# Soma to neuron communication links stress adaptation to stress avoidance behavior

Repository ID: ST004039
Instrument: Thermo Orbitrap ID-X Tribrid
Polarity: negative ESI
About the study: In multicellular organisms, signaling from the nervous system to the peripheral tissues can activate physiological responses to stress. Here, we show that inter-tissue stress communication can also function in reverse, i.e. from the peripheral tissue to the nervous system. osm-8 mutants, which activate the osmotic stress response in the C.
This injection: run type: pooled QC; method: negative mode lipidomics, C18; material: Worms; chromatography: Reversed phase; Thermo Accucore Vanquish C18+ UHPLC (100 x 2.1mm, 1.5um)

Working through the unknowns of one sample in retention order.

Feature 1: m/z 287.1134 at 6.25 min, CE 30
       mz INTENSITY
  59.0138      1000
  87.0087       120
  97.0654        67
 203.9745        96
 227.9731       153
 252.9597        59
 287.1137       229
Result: Tentative composition C13H19O7-. Confidence 0.56. The spectrum may be mixed.
Peak assignments: m/z 287.1137 precursor; m/z 97.0654 C6H9O-; m/z 87.0087 C3H3O3-; m/z 59.0138 C2H3O2-

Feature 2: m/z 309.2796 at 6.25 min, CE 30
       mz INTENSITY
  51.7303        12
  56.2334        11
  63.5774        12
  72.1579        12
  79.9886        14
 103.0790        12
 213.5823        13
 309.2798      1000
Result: Tentative composition C20H37O2-. This scan alone may not settle the call.

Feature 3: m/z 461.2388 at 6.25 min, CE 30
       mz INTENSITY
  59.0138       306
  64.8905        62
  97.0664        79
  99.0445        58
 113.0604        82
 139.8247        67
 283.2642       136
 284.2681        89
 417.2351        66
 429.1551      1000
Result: Tentative composition C22H37O10-. This scan alone may not settle the call. Much of the strong signal is not assigned to this ion. The spectrum may be mixed.

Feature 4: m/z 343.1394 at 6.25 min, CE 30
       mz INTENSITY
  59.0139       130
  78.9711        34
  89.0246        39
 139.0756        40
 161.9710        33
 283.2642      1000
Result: Tentative composition C16H23O8-. This scan alone may not settle the call. Much of the strong signal is not assigned to this ion. The spectrum may be mixed.

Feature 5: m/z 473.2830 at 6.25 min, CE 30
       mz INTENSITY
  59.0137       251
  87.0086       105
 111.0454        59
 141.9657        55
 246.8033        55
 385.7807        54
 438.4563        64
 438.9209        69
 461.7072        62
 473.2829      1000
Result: Formula: undetermined. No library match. The spectrum may be mixed.

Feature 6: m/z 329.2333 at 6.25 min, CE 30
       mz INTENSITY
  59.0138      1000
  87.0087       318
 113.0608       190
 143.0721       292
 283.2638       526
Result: Tentative composition C18H33O5-. This scan alone may not settle the call. Confidence 0.83. The spectrum may be mixed.
Peak assignments: m/z 143.0721 C7H11O3-; m/z 113.0608 C6H9O2-; m/z 87.0087 C3H3O3-; m/z 59.0138 C2H3O2-

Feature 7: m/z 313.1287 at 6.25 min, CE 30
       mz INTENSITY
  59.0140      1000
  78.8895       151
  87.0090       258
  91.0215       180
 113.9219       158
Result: Composition C15H21O7-; not identified further. This scan alone may not settle the call. Confidence 0.96. The spectrum may be mixed.
Peak assignments: m/z 87.0090 C3H3O3-; m/z 59.0140 C2H3O2-

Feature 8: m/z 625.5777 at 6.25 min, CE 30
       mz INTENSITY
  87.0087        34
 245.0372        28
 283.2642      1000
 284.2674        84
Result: Tentative composition C39H77O5-. This scan alone may not settle the call. Confidence 0.80.
Peak assignments: m/z 283.2642 C18H35O2-
